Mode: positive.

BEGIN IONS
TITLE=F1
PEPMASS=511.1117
161.1323 21
175.0376 20
175.0978 64
206.0784 34
207.0630 70
209.0683 24 C7H14ClN2O3+
210.0699 18
212.0582 34
216.0847 21
227.0853 15
251.0567 17
253.1182 14
256.0602 100
257.0664 15
258.0570 28
280.0405 17
282.0812 20
330.2641 22
348.2769 31
441.1020 14 C15H19Cl2N10O2+ loss of C3H2O2
507.5239 14
508.1814 45
END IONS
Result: Tentatively Imidacloprid, O=[N+]([O-])N=C1NCCN1Cc1ccc(Cl)nc1 or a related isomer (C9H10ClN5O2, [2M+H]+). This ion alone may not settle the call. (p = 0.68). Eluted at 2.4 min.

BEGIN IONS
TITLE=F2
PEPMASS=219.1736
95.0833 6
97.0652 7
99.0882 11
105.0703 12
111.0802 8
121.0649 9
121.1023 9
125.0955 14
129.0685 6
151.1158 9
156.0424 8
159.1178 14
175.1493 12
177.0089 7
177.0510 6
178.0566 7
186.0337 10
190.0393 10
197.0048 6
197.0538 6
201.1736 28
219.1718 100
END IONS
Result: Best ion formula, uncertain: C15H23O+. Eluted at 2.5 min.

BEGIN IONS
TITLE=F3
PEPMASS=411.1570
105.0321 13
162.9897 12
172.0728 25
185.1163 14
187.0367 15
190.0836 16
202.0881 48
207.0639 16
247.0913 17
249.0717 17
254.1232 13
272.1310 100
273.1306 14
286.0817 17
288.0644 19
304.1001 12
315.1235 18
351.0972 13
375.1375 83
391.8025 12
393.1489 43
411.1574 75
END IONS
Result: Formula candidates: C19H27N2O6S+ (93% of fragment height). Eluted at 2.5 min.

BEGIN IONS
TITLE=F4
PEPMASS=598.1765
207.0672 4
231.0559 4
248.1075 2
273.0576 12 C11H13O8+
274.0701 100 C14H12NO5+
274.2308 2
275.0764 10
337.1047 9 C20H17O5+
436.1251 33 C20H22NO10+
437.1252 6
438.1303 2
451.0992 3
580.1375 3
598.1762 38 C26H32NO15+ (precursor)
END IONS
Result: Ion C26H32NO15+, likely [M+H]+ of C26H31NO15; structure open. (p = 0.82). Eluted at 2.7 min.

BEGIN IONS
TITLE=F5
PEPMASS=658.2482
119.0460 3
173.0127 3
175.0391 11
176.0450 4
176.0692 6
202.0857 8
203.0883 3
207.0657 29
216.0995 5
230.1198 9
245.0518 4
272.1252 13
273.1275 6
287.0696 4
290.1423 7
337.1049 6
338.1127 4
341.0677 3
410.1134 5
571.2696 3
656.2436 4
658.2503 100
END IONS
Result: Formula candidates: C28H45NNaO13S+ (96% of fragment height). Eluted at 2.7 min.

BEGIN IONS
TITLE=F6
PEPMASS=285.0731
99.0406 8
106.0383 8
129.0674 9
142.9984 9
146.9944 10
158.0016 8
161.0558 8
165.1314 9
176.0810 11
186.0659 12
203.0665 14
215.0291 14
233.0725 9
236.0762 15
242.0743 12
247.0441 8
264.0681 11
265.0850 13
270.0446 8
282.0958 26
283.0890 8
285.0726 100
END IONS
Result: The ion is C14H14NaO5+. This ion alone may not settle the call. Eluted at 2.7 min.

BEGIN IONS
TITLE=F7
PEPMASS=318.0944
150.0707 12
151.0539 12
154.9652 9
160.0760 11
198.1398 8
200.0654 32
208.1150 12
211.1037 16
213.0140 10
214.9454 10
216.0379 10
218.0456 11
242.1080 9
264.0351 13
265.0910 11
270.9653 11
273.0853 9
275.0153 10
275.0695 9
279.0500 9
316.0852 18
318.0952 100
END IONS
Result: The ion is C14H17NNaO6+. This ion alone may not settle the call. Eluted at 2.8 min.

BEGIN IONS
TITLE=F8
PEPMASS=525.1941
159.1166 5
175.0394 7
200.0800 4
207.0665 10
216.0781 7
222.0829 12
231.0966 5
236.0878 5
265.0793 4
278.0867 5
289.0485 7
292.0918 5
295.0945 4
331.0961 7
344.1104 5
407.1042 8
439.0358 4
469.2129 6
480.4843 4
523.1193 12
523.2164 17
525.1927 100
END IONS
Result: The ion is C23H34NaO12+. This ion alone may not settle the call. Eluted at 2.9 min.

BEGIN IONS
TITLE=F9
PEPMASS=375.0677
121.0715 5
127.0352 7 C4H8NaO3+
147.0431 31 C9H7O2+
153.1285 5
169.0271 12
171.0009 5
182.9916 4
195.1356 5
207.0643 4 C11H11O4+
211.0213 13
214.0210 5
229.0300 61 C7H10NaO7+
230.0364 9
251.0841 4
285.0648 4
292.1117 5
296.1029 4
328.1627 4
358.1035 5
373.1035 4
373.1183 5
375.0670 100 C16H16NaO9+ (precursor)
END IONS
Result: Best ion formula, uncertain: C16H16NaO9+. (p = 0.58). Eluted at 2.9 min.
Possible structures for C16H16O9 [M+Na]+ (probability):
- COC(=O)CC(C(=O)O)C(OC(=O)C=Cc1ccc(O)cc1)C(=O)O 0.18
- not listed 0.82

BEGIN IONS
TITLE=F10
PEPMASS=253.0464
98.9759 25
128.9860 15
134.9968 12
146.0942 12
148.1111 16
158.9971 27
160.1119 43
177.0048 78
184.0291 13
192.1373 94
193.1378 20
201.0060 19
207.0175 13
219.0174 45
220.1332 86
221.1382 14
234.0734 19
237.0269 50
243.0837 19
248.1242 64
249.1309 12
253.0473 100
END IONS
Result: The ion is C13H10NaO4+. This ion alone may not settle the call. Some main peaks are unassigned, so the spectrum may be mixed. Eluted at 3.0 min.

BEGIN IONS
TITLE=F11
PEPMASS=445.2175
134.0965 4 C9H12N+
148.1107 7 C10H14N+
160.1115 8 C11H14N+
162.1264 4
165.1109 4 C7H17O4+
192.1370 15 C12H18NO+
206.1175 16 C12H16NO2+
207.1161 2
220.1318 24 C13H18NO2+
221.1335 2
248.1310 5
266.1390 100 C14H20NO4+
267.1398 11
285.1193 2
288.1174 11
294.1161 2
322.0937 3
340.1088 4
358.1158 5
366.1383 11
367.1494 2
END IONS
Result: Ion C20H33N2O9+, likely [M+NH4]+ of C20H29NO9; structure open. This ion alone may not settle the call. (p = 0.89). Eluted at 3.0 min.

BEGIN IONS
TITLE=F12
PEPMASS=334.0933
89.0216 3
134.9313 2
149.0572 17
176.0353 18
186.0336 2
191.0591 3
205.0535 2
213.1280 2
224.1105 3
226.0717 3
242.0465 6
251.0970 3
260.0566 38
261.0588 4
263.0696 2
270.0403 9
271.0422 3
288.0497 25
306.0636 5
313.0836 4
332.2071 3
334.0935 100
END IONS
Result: Losses from the precursor: C2H6O to 288.0497. Small ions: 89.0216 C3H5O3+. Eluted at 3.0 min.

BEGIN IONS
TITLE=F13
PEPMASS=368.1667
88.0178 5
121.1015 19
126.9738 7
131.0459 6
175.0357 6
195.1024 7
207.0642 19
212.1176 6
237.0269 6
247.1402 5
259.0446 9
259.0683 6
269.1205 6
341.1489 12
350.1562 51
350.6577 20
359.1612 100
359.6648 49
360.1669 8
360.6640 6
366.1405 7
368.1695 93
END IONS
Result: Losses from the precursor: H2O to 350.1562. Small ions: 121.1015 C9H13+. Eluted at 3.1 min.

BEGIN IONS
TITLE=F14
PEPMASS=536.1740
113.0195 6 C3H6NaO3+
192.1371 3 C12H18NO+
206.1147 2
229.0842 16
266.1395 5 C14H20NO4+
267.1451 2
270.1074 2
271.0406 2
288.1196 63
289.1250 12
308.0928 6 C9H19NNaO9+
310.1082 2
340.1075 3
354.0970 2
372.1093 10
373.1093 3
379.0010 2
409.1414 6
425.6709 2
492.1844 3 C22H31NNaO10+ loss of CO2
494.1898 2
536.1741 100 C23H31NNaO12+ (precursor)
END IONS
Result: Best ion formula, uncertain: C23H31NNaO12+. (p = 0.70). Eluted at 3.3 min.

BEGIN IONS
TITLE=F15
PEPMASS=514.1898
132.0815 2
148.1095 4
160.1109 8 C11H14N+
162.1275 2
165.1149 5
192.1387 10 C12H18NO+
206.1173 17 C12H16NO2+
207.1193 3
220.1315 28 C13H18NO2+
221.1346 3
248.1288 11 C14H18NO3+
266.1378 100 C14H20NO4+
267.1422 15
496.1796 7 C23H30NO11+ loss of H2O
END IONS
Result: Best ion formula, uncertain: C23H32NO12+. This ion alone may not settle the call. (p = 0.67). Eluted at 3.3 min.

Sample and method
Species: Citrus sinensis
Mass spectrometer: maXis 4G
Study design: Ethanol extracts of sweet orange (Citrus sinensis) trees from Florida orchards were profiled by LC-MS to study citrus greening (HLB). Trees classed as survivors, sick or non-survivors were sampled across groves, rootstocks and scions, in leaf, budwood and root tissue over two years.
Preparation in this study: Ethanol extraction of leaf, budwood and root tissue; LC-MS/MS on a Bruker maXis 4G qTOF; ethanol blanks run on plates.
Disease rating: 4
Strain: Ruby Red scion
Setting: orchard grove
Material: Roots
Extract: ethanol
Health: Sick
Genotype: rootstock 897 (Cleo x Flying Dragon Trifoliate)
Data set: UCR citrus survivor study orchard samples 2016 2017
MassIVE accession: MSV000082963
